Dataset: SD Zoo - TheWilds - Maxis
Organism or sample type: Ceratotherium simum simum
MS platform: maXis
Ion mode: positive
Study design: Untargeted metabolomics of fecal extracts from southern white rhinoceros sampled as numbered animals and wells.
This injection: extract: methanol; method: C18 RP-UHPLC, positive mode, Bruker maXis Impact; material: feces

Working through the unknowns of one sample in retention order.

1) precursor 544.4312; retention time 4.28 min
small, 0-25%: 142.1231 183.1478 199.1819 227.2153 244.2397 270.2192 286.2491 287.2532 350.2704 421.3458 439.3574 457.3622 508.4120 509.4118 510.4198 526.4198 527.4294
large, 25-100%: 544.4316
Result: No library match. No formula scored well. Losses from the precursor: H2O to 526.4198, 2 H2O to 508.4120.

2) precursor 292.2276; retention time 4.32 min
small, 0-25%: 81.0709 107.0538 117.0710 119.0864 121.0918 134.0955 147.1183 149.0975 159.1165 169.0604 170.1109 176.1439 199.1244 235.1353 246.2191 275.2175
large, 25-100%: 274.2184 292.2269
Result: Likely formula C18H29NO2 ([M+H]+, ion C18H30NO2+).
Ranked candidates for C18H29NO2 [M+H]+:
- CC12CCC3C(CCC4NC(=O)CCC43C)C1CCC2O (0.10)
- CN1C(=O)CCC2C3CCC4(C)C(O)CCC4C3CCC21 (0.05)
- not listed (0.85)

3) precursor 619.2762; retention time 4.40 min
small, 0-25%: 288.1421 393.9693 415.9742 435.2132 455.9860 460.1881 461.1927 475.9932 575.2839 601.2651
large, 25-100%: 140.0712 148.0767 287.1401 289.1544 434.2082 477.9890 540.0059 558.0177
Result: Likely formula C33H38N4O8 ([M+H]+, ion C33H39N4O8+). Likely class: Tetrapyrroles and derivatives.
Ranked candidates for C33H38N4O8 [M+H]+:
- C=CC1=C(C)C(Cc2[nH]c(C3c4[nH]c(CC5NC(=O)C(C)=C5CCO)c(C)c4C(=O)C3C(=O)O)c(CCC(=O)O)c2C)NC1=O (in silico) (0.20)
- not listed (0.80)

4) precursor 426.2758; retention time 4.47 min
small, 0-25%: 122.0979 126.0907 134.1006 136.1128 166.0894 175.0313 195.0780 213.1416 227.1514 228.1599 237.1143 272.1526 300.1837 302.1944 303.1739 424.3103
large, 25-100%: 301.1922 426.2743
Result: Best ion formula, uncertain: C25H36N3O3+.

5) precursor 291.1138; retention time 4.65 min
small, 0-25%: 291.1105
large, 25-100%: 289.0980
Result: Best ion formula, uncertain: C18H15N2O2+.

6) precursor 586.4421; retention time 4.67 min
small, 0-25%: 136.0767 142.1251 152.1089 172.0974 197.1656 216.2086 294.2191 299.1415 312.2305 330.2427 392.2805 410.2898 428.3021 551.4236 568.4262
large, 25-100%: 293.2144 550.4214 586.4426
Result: Best ion formula, uncertain: C31H60N3O7+.

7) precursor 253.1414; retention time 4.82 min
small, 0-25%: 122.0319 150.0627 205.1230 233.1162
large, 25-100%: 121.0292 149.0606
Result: Ion formula C12H22NaO4+; adduct and structure open. This ion alone may not settle the call.

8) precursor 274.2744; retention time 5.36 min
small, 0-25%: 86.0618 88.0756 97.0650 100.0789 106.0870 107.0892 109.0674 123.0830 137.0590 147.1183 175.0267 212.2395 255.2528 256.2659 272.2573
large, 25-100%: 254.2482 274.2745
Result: Ion formula C16H36NO2+; adduct and structure open.

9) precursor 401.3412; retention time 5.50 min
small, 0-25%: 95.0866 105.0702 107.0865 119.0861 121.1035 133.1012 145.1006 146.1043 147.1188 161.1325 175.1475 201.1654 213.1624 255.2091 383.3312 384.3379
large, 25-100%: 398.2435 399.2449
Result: Ion formula C27H45O2+; adduct and structure open. Much of the strong signal is not assigned to this ion.

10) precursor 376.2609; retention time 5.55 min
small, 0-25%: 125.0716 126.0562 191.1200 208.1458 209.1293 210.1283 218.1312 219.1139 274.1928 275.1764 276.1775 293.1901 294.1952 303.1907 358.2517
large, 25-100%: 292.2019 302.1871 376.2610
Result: [M+H]+ of C21H33N3O3, probably CC(C)(C)C(=O)Nc1cc(NC(=O)C(C)(C)C)cc(NC(=O)C(C)(C)C)c1. Likely class: Benzene and substituted derivatives.
Ranked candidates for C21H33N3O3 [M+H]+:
- CC(C)(C)C(=O)Nc1cc(NC(=O)C(C)(C)C)cc(NC(=O)C(C)(C)C)c1 (0.71)
- not listed (0.29)

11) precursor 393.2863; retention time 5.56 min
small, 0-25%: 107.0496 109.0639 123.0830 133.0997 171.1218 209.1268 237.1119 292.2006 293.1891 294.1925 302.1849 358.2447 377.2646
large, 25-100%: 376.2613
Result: [M+NH4]+ of C21H33N3O3; best candidate, uncertain: CC(C)(C)C(=O)Nc1cc(NC(=O)C(C)(C)C)cc(NC(=O)C(C)(C)C)c1.
Ranked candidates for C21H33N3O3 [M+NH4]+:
- CC(C)(C)C(=O)Nc1cc(NC(=O)C(C)(C)C)cc(NC(=O)C(C)(C)C)c1 (0.65)
- N-[3,5-bis(2-methylbutanoylamino)phenyl]-2-methylbutanamide, CCC(C)C(=O)Nc1cc(NC(=O)C(C)CC)cc(NC(=O)C(C)CC)c1 (0.05)
- not listed (0.30)

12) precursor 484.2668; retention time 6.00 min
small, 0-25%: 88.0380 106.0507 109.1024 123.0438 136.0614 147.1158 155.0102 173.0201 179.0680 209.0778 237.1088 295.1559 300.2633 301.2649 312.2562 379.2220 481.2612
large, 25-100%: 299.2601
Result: Likely the lipid LPS 15:0 (C21H42NO9P, [M+H]+).

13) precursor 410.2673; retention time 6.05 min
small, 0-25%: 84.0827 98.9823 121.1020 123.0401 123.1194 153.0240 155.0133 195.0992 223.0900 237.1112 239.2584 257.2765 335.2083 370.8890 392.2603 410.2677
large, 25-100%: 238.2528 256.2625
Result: Likely the lipid LPE O-14:1 (C19H40NO6P, [M+H]+).

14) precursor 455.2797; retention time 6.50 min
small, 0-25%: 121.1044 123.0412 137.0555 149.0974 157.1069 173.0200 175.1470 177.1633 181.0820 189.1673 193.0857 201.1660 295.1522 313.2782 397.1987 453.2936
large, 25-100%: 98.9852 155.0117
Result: Best ion formula, uncertain: C26H40NaO5+. This scan alone may not settle the call.

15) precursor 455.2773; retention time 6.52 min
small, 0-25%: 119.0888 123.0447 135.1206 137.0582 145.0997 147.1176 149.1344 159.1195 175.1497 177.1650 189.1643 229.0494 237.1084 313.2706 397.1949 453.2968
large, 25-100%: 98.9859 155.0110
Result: Best ion formula, uncertain: C26H40NaO5+. This scan alone may not settle the call.

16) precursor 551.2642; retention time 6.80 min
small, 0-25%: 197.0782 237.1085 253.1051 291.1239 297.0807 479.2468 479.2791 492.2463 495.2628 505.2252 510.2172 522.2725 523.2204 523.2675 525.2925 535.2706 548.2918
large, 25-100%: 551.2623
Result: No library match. No formula scored well. Losses from the precursor: CO to 523.2675, C2H6O to 505.2252.

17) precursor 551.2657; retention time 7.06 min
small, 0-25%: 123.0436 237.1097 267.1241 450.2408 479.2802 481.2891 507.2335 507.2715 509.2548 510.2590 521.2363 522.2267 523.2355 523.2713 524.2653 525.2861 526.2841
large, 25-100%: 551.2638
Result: Best ion formula, uncertain: C33H35N4O4+. Likely class: Tetrapyrroles and derivatives. This scan alone may not settle the call.
Ranked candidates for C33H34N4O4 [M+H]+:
- CCCC1=C(C)c2cc3nc(cc4[nH]c(cc5[nH]c6c(c1n2)C(=O)OC(=O)c6c5C)C(CC)C4C)C(C(C)=O)=C3C (0.12)
- CCC1=C(C)C2=NC1=CC1=NC3=C(C(=O)OC(=O)C3=C1C)C1=NC(=CC3=NC(=C2)C(CC)=C3C)C(C)C1CCCO (in silico) (0.03)
- not listed (0.85)

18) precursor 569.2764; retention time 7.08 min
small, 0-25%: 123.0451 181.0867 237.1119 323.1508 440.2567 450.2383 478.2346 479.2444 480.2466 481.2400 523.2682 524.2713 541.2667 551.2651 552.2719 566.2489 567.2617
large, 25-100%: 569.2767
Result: Best ion formula, uncertain: C33H37N4O5+. This scan alone may not settle the call.

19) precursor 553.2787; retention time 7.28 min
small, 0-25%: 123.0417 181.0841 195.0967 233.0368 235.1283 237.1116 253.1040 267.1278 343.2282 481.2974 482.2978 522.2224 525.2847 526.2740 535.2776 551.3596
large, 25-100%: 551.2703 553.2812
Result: Best ion formula, uncertain: C30H42NaO8+.

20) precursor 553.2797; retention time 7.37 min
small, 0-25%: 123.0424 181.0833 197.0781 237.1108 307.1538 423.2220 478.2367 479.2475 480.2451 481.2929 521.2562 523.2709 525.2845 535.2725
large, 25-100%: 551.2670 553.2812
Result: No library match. Ranked ion formulas (unconfirmed): C27H41N2O10+ (95% of fragment height).

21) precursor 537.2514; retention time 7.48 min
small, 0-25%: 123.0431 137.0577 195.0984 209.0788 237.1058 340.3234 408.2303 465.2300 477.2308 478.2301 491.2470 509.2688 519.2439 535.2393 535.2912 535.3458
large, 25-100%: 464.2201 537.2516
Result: Likely formula C32H32N4O4 ([M+H]+, ion C32H33N4O4+). This scan alone may not settle the call.
Ranked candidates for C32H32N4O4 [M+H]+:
- C=Cc1c(C)c2cc3nc(cc4[nH]c(cc5nc(cc1[nH]2)C(C)=C5CC)c(C)c4C(=O)O)C(CCC(=O)O)=C3C (0.08)
- CCC1=C(C)C2=CC3=NC(=CC4=NC(=CC5=NC(=CC1=N2)C(C)=C5)C(C)=C4CCC(=O)O)C(CCC(=O)O)=C3C (0.04)
- not listed (0.88)

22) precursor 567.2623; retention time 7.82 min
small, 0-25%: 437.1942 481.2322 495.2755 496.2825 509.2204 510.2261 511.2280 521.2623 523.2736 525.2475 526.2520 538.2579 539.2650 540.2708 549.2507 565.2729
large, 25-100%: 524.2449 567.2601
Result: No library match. Ranked ion formulas (unconfirmed): C33H40KN2O4+ (89% of fragment height). Losses from the precursor: H2O to 549.2507, CO2 to 523.2736.

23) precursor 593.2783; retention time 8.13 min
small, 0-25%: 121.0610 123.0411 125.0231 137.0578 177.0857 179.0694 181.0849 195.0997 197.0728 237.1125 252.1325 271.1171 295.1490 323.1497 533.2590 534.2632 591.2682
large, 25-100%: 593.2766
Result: Best ion formula, uncertain: C32H42NaO9+. This scan alone may not settle the call.

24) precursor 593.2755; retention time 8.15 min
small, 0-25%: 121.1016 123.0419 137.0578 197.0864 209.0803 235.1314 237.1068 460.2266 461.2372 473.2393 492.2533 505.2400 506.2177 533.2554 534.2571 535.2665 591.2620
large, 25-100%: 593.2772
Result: Best ion formula, uncertain: C32H42NaO9+.

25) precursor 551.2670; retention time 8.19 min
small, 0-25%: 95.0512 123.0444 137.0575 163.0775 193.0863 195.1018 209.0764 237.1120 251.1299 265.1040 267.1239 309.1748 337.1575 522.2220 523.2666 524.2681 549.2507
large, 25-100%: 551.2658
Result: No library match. No formula scored well. By mass alone: 95.0512 C6H7O+.
